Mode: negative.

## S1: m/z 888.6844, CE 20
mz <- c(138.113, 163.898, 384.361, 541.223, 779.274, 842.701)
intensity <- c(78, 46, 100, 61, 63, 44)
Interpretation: The ion is C49H94NO12-. A better scan would help confirm this. Some main peaks are unassigned, so the spectrum may be mixed. RT = 5.3 min

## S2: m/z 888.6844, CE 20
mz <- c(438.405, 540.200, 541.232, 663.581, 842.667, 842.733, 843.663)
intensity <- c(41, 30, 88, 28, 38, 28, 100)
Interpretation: The ion is C49H94NO12-. A better scan would help confirm this. RT = 5.3 min

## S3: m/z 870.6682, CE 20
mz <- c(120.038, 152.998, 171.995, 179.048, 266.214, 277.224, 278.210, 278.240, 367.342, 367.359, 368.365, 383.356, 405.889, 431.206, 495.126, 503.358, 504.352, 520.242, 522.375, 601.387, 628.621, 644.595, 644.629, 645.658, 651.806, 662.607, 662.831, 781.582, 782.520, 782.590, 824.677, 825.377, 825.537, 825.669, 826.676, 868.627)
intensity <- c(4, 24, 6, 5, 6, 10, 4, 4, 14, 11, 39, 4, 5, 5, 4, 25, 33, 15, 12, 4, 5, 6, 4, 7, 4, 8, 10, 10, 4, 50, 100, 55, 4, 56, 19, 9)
ion <- c(NA, NA, NA, NA, "C16H28NO2-", NA, NA, NA, NA, "C24H47O2-", NA, NA, NA, "C24H31O7-", NA, "C27H51O8-", "C26H50NO8-", NA, NA, NA, NA, NA, NA, "C44H85O2-", NA, "C42H80NO4-", NA, "C45H81O10-", NA, "C48H80NO7-", NA, NA, NA, "C48H91NO9-•", "C48H92NO9-", NA)
Interpretation: The ion is C49H92NO11-. A better scan would help confirm this. RT = 5.4 min

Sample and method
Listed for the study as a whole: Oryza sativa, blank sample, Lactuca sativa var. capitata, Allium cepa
Acquired on: Waters Xevo G2 Q-Tof
Sample: organism: Benincasa hispida; tissue: leaf, stem; growth med: soil (promix and vermiculite)
Project: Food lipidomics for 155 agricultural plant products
